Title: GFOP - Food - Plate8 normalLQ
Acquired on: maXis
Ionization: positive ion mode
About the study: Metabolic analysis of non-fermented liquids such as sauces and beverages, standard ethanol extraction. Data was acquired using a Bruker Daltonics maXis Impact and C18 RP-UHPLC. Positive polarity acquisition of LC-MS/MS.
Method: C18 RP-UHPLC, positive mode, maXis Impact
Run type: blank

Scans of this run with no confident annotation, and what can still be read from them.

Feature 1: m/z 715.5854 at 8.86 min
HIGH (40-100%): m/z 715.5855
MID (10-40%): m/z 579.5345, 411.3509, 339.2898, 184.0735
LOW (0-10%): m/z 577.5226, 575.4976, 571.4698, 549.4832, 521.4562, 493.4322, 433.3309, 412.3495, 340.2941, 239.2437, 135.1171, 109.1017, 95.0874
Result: Unknown.

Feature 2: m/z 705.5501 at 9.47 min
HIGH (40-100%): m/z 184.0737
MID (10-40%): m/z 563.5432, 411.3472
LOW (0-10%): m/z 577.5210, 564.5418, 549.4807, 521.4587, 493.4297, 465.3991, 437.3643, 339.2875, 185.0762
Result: Tentative composition C38H78N2O7P+. Confidence 0.74.

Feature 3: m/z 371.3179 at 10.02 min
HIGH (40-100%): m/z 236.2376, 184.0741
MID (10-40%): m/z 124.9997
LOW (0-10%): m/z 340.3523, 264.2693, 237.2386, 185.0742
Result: Ranked ion formulas (unconfirmed): C23H39N4+ 0.42.

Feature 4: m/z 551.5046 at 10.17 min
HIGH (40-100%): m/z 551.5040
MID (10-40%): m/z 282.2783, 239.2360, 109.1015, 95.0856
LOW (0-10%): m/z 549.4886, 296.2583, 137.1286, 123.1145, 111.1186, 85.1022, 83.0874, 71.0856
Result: Tentative composition C35H67O4+. This spectrum alone may not be enough to confirm it.

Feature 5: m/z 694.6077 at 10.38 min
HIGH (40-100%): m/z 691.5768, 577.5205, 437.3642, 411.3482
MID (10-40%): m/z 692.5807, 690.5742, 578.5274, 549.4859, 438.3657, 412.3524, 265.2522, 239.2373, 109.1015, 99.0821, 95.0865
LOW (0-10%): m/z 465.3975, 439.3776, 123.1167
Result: No confident match or formula.

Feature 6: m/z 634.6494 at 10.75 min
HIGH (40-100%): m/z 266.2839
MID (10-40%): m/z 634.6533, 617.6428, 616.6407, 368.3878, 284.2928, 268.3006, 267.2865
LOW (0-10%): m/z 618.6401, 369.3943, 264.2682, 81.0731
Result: C42H84NO2+; most likely C42H83NO2 as [M+H]+. No structure assigned. Confidence 0.74.
Candidates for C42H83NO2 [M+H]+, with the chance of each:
  N-[(E,2S,3R)-3-hydroxyoctadec-4-en-2-yl]tetracosanamide, CCCCCCCCCCCCCC=CC(O)C(C)NC(=O)CCCCCCCCCCCCCCCCCCCCCCC: 30%
  CCCCCCCCCCCCCC=CCC(CO)NC(=O)CCCCCCCCCCCCCCCCCCCCCCC (in silico): 4%
  something else: 66%

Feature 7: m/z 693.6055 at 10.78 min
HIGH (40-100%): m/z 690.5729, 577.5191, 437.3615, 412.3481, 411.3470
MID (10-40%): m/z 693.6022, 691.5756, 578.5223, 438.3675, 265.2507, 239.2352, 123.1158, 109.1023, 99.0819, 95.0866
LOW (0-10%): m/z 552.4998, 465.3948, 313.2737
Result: C43H81O6+; most likely C43H80O6 as [M+H]+. No structure assigned.

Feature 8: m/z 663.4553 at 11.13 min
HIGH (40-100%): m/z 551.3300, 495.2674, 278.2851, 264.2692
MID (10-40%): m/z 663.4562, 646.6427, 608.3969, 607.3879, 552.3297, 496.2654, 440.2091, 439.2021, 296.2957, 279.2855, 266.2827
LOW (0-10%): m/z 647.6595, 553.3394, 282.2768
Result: Ion formula C42H64O4P+; adduct and structure open. Some main peaks are unassigned, so the spectrum may be mixed.
